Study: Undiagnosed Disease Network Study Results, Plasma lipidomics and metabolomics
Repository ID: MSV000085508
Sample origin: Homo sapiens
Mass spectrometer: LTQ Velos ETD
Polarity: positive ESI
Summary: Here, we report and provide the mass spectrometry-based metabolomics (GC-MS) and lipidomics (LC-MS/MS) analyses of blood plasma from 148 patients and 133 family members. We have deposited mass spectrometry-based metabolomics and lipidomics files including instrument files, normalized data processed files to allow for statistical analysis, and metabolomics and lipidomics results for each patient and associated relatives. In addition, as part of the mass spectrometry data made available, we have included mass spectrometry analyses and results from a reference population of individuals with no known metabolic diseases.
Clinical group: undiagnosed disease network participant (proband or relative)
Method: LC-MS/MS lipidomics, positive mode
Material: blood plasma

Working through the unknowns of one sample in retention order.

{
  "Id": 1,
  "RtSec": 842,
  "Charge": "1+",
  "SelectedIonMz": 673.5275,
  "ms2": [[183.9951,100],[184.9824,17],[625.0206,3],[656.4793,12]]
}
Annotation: Ion formula probably C37H74N2O6P+.

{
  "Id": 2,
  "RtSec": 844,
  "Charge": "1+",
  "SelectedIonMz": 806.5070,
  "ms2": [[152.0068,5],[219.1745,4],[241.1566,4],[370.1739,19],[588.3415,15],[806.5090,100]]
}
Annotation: Tentatively CC(C)Cc1cc(Cn2c(=O)n(Cc3cc(CC(C)C)c(O)c(C(C)(C)C)c3)c(=O)n(Cc3cc(CC(C)C)c(O)c(C(C)(C)C)c3)c2=O)cc(C(C)(C)C)c1O or a related isomer (C48H69N3O6, [M+Na]+). Likely class: Benzene and substituted derivatives. (p = 0.51).
Structure candidates for C48H69N3O6 [M+Na]+, most likely first: Irganox 3114, CC(C)(C)c1cc(Cn2c(=O)n(Cc3cc(C(C)(C)C)c(O)c(C(C)(C)C)c3)c(=O)n(Cc3cc(C(C)(C)C)c(O)c(C(C)(C)C)c3)c2=O)cc(C(C)(C)C)c1O 30% | CC(C)Cc1cc(Cn2c(=O)n(Cc3cc(CC(C)C)c(O)c(C(C)(C)C)c3)c(=O)n(Cc3cc(CC(C)C)c(O)c(C(C)(C)C)c3)c2=O)cc(C(C)(C)C)c1O 3% | other 67%

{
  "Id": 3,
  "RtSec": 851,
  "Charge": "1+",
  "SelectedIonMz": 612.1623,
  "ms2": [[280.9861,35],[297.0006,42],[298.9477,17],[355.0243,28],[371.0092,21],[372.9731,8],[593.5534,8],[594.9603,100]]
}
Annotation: Likely siloxane background ion. A better scan would help confirm this. (p = 0.93)

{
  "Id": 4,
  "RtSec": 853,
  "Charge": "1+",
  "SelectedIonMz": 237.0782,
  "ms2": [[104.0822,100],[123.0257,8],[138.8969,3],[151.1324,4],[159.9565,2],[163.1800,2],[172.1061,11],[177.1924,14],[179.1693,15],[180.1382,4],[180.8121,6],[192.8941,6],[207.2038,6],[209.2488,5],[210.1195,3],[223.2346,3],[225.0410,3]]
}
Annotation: Ion formula probably C12H14ClN2O+. A better scan would help confirm this. Much of the strong signal is not assigned to this ion.

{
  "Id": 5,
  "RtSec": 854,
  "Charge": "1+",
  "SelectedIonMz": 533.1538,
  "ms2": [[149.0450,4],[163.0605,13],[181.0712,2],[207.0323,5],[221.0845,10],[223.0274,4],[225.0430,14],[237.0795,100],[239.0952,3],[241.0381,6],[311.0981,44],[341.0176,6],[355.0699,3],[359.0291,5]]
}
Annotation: Candidate ion formulas, none certain: C20H29N4O11S+, score 0.28.

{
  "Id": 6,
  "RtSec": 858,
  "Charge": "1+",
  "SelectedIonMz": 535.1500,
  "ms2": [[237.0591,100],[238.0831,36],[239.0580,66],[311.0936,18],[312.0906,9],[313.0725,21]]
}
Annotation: Candidate ion formulas, none certain: C28H24FN2O8+, score 0.09.

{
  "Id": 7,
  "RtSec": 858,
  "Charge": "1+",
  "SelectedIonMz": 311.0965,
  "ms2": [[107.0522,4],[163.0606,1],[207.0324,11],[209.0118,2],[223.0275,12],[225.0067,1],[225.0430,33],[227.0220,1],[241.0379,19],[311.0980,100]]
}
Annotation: Likely siloxane background ion. (p = 0.95)

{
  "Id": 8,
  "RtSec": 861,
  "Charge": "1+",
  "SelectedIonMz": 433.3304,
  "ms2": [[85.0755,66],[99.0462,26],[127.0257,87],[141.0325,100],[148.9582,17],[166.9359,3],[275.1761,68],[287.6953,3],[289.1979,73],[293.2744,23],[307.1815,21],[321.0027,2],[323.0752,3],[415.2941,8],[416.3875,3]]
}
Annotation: Ion formula C27H45O4+; adduct and structure open. A better scan would help confirm this. Much of the strong signal is not assigned to this ion.
